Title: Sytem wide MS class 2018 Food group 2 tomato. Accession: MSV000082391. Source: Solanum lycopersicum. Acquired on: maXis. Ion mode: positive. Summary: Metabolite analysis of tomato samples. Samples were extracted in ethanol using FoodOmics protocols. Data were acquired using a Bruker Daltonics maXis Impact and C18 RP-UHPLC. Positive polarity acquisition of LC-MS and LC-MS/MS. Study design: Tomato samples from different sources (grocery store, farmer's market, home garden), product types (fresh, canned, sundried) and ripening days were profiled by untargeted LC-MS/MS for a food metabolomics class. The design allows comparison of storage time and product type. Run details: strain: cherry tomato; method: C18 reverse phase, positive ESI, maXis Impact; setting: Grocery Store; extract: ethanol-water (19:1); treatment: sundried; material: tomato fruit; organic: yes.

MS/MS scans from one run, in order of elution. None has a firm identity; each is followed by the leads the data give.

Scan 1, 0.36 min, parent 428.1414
high: 152.056 [C5H6N5O+], 296.099 [C11H14N5O5+]. mid: 188.057 [C8H6N5O+], 278.088 [C11H12N5O4+], 297.102, 298.112. low: 136.062 [C5H6N5+], 153.059, 178.071, 202.070, 206.067, 218.066, 260.076, 279.091.
Interpretation: Likely formula C16H21N5O9 ([M+H]+, ion C16H22N5O9+). Estimated probability 0.85.

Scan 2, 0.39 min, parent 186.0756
high: 112.076 [C6H10NO+ (C2H2O3 lost)], 140.071 [C7H10NO2+ (CH2O2 lost)]. mid: 68.051, 95.048 [C6H7O+ (C2H5NO3 lost)], 113.080, 142.120, 148.038.
Interpretation: Likely formula C8H11NO4 ([M+H]+, ion C8H12NO4+). Estimated probability 0.85.
Chance of each structure for C8H11NO4 [M+H]+: CC(=O)CN1C(=O)CCC1C(=O)O (in silico) 0.09 | 1-(2-oxopropanoyl)pyrrolidine-2-carboxylic acid, CC(=O)C(=O)N1CCCC1C(=O)O 0.05 | not listed 0.86

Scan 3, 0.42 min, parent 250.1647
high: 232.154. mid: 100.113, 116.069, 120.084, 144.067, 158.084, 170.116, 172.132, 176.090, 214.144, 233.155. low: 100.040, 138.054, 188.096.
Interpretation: Losses from the precursor: H2O to 232.154, 2 H2O to 214.144. Ranked ion formulas (unconfirmed): C11H24NO5+ (43% of fragment height). Top candidate: [M+H]+ of C11H23NO5. Under C11H24NO5+: assigned ions: 232.154 C11H22NO4+, 214.144 C11H20NO3+, 172.132 C9H18NO2+, 100.040 C4H6NO2+. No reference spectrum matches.

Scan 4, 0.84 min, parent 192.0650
high: 118.065 [C8H8N+ (C2H2O3 lost)], 120.081 [C8H10N+ (C2O3 lost)], 130.067, 146.060 [C9H8NO+ (CH2O2 lost)], 148.075 [C9H10NO+ (CO2 lost)], 192.065 [C10H10NO3+ precursor]. mid: 105.035, 106.066 [C7H8N+ (C3H2O3 lost)], 117.056, 133.052 [C8H7NO+•], 135.040, 136.074, 147.067 [C9H9NO+•], 149.079.
Interpretation: Likely formula C10H9NO3 ([M+H]+, ion C10H10NO3+). Estimated probability 0.86.

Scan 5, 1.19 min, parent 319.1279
high: 301.118 [C16H17N2O4+ (H2O lost)]. mid: 160.075 [C10H10NO+], 185.072, 229.096 [C13H13N2O2+ (C3H6O3 lost)], 253.096 [C15H13N2O2+ (CH6O3 lost)], 257.093 [C14H13N2O3+ (C2H6O2 lost)], 271.108 [C15H15N2O3+ (CH4O2 lost)], 283.108 [C16H15N2O3+ (2 H2O lost)], 302.118. low: 187.088, 225.103, 239.080, 240.090, 319.129 [C16H19N2O5+ precursor].
Interpretation: Likely formula C16H18N2O5 ([M+H]+, ion C16H19N2O5+). Estimated probability 0.84.

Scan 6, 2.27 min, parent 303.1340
high: 195.092 [C13H11N2+]. mid: 196.095, 207.091 [C14H11N2+ (C2H8O4 lost)], 225.102 [C14H13N2O+ (C2H6O3 lost)], 285.123 [C16H17N2O3+ (H2O lost)]. low: 182.083, 206.082, 208.098, 224.093, 267.110, 286.127, 303.130 [C16H19N2O4+ precursor].
Interpretation: Tentatively Aspergillspin B, OCC(O)C(O)CC(O)c1nccc2c1[nH]c1ccccc12 (C16H18N2O4, [M+H]+). Likely class: Harmala alkaloids. Estimated probability 0.63.
Chance of each structure for C16H18N2O4 [M+H]+: Aspergillspin B, OCC(O)C(O)CC(O)c1nccc2c1[nH]c1ccccc12 0.63 | not listed 0.37

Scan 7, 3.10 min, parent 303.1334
high: 213.101, 241.097 [C14H13N2O2+ (C2H6O2 lost)], 285.123 [C16H17N2O3+ (H2O lost)]. mid: 144.080 [C10H10N+], 185.069, 211.086 [C13H11N2O+ (C3H8O3 lost)], 212.069, 212.090, 224.092 [C11H14NO4+ (C5H5N lost)], 237.101 [C15H13N2O+ (CH6O3 lost)], 239.084, 267.114, 283.107, 286.125.
Interpretation: Likely formula C16H18N2O4 ([M+H]+, ion C16H19N2O4+). Estimated probability 0.90.

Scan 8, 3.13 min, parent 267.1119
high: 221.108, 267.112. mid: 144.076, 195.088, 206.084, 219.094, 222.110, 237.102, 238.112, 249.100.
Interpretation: Losses from the precursor: H2O to 249.100. Ranked ion formulas (unconfirmed): C16H15N2O2+ (49% of fragment height). Top candidate: [M+H]+ of C16H14N2O2. Under C16H15N2O2+: peaks explained: 237.102 C15H13N2O+, 221.108 C15H13N2+. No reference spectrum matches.

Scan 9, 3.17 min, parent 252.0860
high: 120.081 [C8H10N+], 146.059 [C9H8NO+]. mid: 103.055, 118.066, 121.082, 188.069. low: 128.049, 206.080.
Interpretation: Tentatively n-carboxyacetyl-d-phenylalanine, O=C(O)CC(=O)NC(Cc1ccccc1)C(=O)O (C12H13NO5, [M+H]+). Estimated probability 0.52.
Chance of each structure for C12H13NO5 [M+H]+: n-carboxyacetyl-d-phenylalanine, O=C(O)CC(=O)NC(Cc1ccccc1)C(=O)O 0.52 | not listed 0.48

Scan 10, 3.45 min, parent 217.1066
high: 111.045 [C6H7O2+], 155.069 [C8H11O3+ (C2H6O2 lost)], 173.081 [C8H13O4+ (C2H4O lost)]. mid: 83.049 [C5H7O+], 93.034 [C6H5O+], 99.044 [C5H7O2+], 101.060 [C5H9O2+], 113.059 [C6H9O2+], 127.076 [C7H11O2+ (C3H6O3 lost)], 129.051, 137.060 [C8H9O2+ (C2H8O3 lost)]. low: 217.107 [C10H17O5+ precursor].
Interpretation: Likely formula C10H16O5 ([M+H]+, ion C10H17O5+). Estimated probability 0.87.
Chance of each structure: Lactone G (AA-DEG), O=C1CCCCC(=O)OCCOCCO1 as [M+H]+ 0.30 | bis(2-hydroxyethyl) hexanedioate, O=C(CCCCC(=O)OCCO)OCCO as [M+H-H2O]+ 0.14 | not listed 0.56

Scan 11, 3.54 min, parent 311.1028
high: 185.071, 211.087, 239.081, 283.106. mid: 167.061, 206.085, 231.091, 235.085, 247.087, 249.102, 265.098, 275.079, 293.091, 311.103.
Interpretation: Likely metal adduct ion. Estimated probability 0.69.

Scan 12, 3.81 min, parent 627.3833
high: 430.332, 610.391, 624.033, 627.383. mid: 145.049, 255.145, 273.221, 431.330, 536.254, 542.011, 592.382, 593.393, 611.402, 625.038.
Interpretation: Tentative composition C28H51N8O8+. This scan alone may not settle the call. Some main peaks are unassigned, so the spectrum may be mixed.

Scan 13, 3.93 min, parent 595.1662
high: 287.054 [C15H11O6+]. mid: 265.097, 273.075 [C15H13O5+], 288.059, 574.371, 592.385. low: 85.029, 266.098, 274.081, 593.379.
Interpretation: Tentatively Cyanidin-3-O-rutinoside, CC1OC(OCC2OC(Oc3cc4c(O)cc(O)cc4[o+]c3-c3ccc(O)c(O)c3)C(O)C(O)C2O)C(O)C(O)C1O or a related isomer (C27H31O15, [M]+). Estimated probability 0.55.
Chance of each structure: Cyanidin-3-O-rutinoside, CC1OC(OCC2OC(Oc3cc4c(O)cc(O)cc4[o+]c3-c3ccc(O)c(O)c3)C(O)C(O)C2O)C(O)C(O)C1O as [M]+ 0.55 | Veronicastroside, CC1OC(OC2C(Oc3cc(O)c4c(=O)cc(-c5ccc(O)c(O)c5)oc4c3)OC(CO)C(O)C2O)C(O)C(O)C1O as [M+H]+ 0.06 | kaempferol-3-O-rutinoside, CC1OC(OCC2OC(Oc3c(-c4ccc(O)cc4)oc4cc(O)cc(O)c4c3=O)C(O)C(O)C2O)C(O)C(O)C1O as [M+H]+ 0.05 | not listed 0.34

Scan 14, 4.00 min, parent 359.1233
high: 281.091 [C16H13N2O3+ (C2H6O3 lost)], 299.103 [C16H15N2O4+ (C2H4O2 lost)], 309.089, 327.099. mid: 213.066 [C12H9N2O2+], 222.075 [C11H12NO4+], 225.066 [C13H9N2O2+], 251.079 [C12H13NO5+•], 263.081 [C16H11N2O2+ (C2H8O4 lost)], 282.097, 283.074, 291.074, 300.105, 328.099.
Interpretation: Likely formula C18H18N2O6 ([M+H]+, ion C18H19N2O6+). Estimated probability 0.97.

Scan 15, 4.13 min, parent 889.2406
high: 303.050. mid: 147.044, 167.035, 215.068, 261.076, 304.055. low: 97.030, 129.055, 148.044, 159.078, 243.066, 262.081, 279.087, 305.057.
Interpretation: Formula: undetermined. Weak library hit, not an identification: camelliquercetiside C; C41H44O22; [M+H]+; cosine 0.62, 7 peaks.

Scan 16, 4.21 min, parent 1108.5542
high: 1048.530 [C50H82NO22+ (C2H4O2 lost)], 1108.554 [C52H86NO24+ precursor]. mid: 273.222 [C19H29O+], 1030.527 [C51H82O21+•], 1049.531, 1050.553, 1090.550. low: 472.333, 1091.552.
Interpretation: Tentatively CC(=O)OC1C(C)CNC2C(C)C3C(CC4C5CCC6CC(OC7OC(CO)C(OC8OC(CO)C(O)C(OC9OCC(O)C(O)C9O)C8OC8OC(CO)C(O)C(O)C8O)C(O)C7O)CCC6(C)C5CCC43C)OC21O or a related isomer (C52H85NO24, [M+H]+). Estimated probability 0.68.
Chance of each structure for C52H85NO24 [M+H]+: CC(=O)OC1C(C)CNC2C(C)C3C(CC4C5CCC6CC(OC7OC(CO)C(OC8OC(CO)C(O)C(OC9OCC(O)C(O)C9O)C8OC8OC(CO)C(O)C(O)C8O)C(O)C7O)CCC6(C)C5CCC43C)OC21O 0.17 | CC(=O)OC1CC(CO)CNC12OC1CC3C4CCC5CC(OC6OC(CO)C(OC7OC(CO)C(O)C(OC8OCC(O)C(O)C8O)C7OC7OC(CO)C(O)C(O)C7O)C(O)C6O)CCC5(C)C4CCC3(C)C1C2C (in silico) 0.05 | not listed 0.78

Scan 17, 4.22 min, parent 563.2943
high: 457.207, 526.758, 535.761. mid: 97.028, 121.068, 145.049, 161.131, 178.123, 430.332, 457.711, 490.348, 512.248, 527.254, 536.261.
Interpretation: Fragments with one fitting formula: 161.131 C12H17+, 97.028 C5H5O2+. Formula: undetermined. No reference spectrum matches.

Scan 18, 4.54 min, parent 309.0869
high: 263.081 [C16H11N2O2+ (CH2O2 lost)]. mid: 205.075 [C14H9N2+], 206.083 [C14H10N2+•], 207.090 [C14H11N2+], 235.086 [C15H11N2O+ (C2H2O3 lost)], 264.084, 281.092 [C16H13N2O3+ (CO lost)]. low: 180.080 [C13H10N+], 217.076, 221.071, 232.062, 234.078, 309.087 [C17H13N2O4+ precursor].
Interpretation: [M+H]+ of C17H12N2O4, probably Flazin, O=C(O)c1cc2c([nH]c3ccccc32)c(-c2ccc(CO)o2)n1. Estimated probability 0.81.
Chance of each structure for C17H12N2O4 [M+H]+: Flazin, O=C(O)c1cc2c([nH]c3ccccc32)c(-c2ccc(CO)o2)n1 0.81 | not listed 0.19

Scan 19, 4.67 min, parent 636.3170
high: 155.107 [C9H15O2+], 162.022 [C5H8NO3S+], 179.048, 293.211 [C18H29O3+], 308.092, 317.153, 636.316 [C28H50N3O11S+ precursor]. mid: 157.123, 173.118 [C9H17O3+], 233.059, 318.152 [C18H24NO2S+], 351.200 [C16H31O8+], 507.276, 561.283 [C26H45N2O9S+ (C2H5NO2 lost)].
Interpretation: Likely formula C28H49N3O11S ([M+H]+, ion C28H50N3O11S+). Estimated probability 0.70.

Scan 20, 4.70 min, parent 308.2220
high: 290.212 [C18H28NO2+ (H2O lost)], 308.222 [C18H30NO3+ precursor]. mid: 136.075 [C8H10NO+], 179.130 [C11H17NO+•], 192.139 [C12H18NO+], 262.218, 263.083, 291.215. low: 122.058, 123.067, 206.084, 263.215, 264.084, 281.091.
Interpretation: Tentative composition C18H30NO3+. The call may need more than this one scan. Estimated probability 0.66.

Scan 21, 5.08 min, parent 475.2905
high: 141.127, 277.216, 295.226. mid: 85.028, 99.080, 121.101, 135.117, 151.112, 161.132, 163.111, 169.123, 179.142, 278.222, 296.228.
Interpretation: Losses from the precursor: C6H12O6 to 295.226. Fragments with one fitting formula: 161.132 C12H17+, 151.112 C10H15O+, 141.127 C9H17O+, 121.101 C9H13+, 85.028 C4H5O2+. Formula: undetermined. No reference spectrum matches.

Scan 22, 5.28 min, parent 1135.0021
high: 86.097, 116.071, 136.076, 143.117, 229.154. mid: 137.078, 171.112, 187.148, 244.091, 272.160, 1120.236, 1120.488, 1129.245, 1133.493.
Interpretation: Fragments with one fitting formula: 136.076 C8H10NO+, 116.071 C5H10NO2+, 86.097 C5H12N+. Often a marker: 136.076 (tyrosine immonium), 86.097 (leucine or isoleucine immonium); isomers are possible. Formula: undetermined. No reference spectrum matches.

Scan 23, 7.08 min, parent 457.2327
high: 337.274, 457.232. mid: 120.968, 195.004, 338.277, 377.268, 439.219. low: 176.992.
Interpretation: The ion is C21H39NaO7P+.

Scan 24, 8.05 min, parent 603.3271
high: 505.350 [C28H50NaO6+ (H3PO4 lost)], 506.353, 603.328 [C28H53NaO10P+ precursor]. mid: 120.965, 125.099, 227.127 [C12H19O4+], 267.120 [C12H20NaO5+], 347.083, 415.220 [C19H37NaO6P+], 433.234 [C21H38O7P+], 483.368, 484.375. low: 189.107, 523.354.
Interpretation: A weak lead: PA 25:1;O2, C28H53O10P, [M+Na]+. Estimated probability 0.63.

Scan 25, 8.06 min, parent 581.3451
high: 227.127 [C12H19O4+], 483.369 [C28H51O6+ (H3PO4 lost)], 484.371. mid: 97.101 [C7H13+], 125.096 [C8H13O+], 153.090 [C9H13O2+], 155.010 [C3H8O5P+], 171.102 [C9H15O3+], 189.113, 239.237 [C16H31O+], 245.136, 313.274 [C19H37O3+], 314.278, 465.357.
Interpretation: A weak lead: PA 25:1;O2, C28H53O10P, [M+H]+. Estimated probability 0.98.

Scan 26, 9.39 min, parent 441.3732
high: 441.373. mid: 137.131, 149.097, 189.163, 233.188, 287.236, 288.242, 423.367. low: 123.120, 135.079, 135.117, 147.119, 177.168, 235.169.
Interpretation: The ion is C30H49O2+. This scan alone may not settle the call.
